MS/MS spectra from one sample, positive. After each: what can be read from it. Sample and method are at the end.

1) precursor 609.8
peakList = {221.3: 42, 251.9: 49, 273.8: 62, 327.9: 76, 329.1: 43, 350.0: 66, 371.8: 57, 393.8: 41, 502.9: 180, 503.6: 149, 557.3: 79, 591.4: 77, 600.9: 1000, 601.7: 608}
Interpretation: Likely inorganic or metal-containing ion. Retention time: 2932 s.

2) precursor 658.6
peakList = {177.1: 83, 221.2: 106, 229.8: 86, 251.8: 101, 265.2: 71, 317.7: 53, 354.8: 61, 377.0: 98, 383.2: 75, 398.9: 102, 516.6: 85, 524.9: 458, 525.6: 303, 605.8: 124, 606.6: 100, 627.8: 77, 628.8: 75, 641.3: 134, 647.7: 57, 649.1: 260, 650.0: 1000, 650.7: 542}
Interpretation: Likely inorganic or metal-containing ion. Retention time: 2987 s.

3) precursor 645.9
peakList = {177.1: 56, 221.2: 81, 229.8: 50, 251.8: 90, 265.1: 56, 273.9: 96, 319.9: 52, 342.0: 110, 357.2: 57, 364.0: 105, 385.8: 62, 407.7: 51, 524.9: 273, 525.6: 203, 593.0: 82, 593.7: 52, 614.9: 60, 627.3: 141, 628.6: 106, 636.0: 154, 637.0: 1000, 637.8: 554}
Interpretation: Likely inorganic or metal-containing ion. Retention time: 2999 s.

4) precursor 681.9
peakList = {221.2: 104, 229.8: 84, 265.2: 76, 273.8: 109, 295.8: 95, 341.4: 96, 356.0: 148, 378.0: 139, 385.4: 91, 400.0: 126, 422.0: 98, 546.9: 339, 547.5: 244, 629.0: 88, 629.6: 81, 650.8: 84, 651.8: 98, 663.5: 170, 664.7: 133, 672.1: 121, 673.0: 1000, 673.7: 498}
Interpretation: Likely inorganic or metal-containing ion. Retention time: 3010 s.

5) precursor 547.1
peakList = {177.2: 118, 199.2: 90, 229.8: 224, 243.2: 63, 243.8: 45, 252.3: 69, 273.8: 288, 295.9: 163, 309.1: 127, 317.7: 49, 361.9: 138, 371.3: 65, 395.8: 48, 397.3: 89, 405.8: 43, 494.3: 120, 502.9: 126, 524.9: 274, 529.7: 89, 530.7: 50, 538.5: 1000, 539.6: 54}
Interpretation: Likely inorganic or metal-containing ion. Retention time: 3020 s.

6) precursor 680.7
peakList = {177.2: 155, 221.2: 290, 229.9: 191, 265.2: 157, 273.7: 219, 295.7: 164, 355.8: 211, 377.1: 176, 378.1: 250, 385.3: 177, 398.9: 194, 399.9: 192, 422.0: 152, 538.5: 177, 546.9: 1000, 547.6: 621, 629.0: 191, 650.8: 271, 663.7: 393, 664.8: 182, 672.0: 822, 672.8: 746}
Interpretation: Likely inorganic or metal-containing ion. Retention time: 3027 s.

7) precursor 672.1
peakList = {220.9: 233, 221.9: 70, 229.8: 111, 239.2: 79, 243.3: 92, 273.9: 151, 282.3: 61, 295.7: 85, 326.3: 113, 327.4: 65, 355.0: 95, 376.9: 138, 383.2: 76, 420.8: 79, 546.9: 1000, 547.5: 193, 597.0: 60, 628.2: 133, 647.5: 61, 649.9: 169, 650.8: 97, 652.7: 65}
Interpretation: Likely inorganic or metal-containing ion. Retention time: 3037 s.

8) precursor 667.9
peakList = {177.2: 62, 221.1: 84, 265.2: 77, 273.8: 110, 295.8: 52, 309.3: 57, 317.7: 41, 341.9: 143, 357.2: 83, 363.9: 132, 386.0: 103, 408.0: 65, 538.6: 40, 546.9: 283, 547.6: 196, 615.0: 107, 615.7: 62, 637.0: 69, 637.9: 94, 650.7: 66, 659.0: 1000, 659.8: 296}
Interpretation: Likely inorganic or metal-containing ion. Retention time: 3065 s.

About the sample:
Organism or sample type: Natrarchaeobius haloalkaliphilus
Mass spectrometer: LTQ XL
Run details: material: archaeal biomass lipid extract; setting: hypersaline lake isolate
Project: Lipidome of archaea From Hypersaline Lakes2
MassIVE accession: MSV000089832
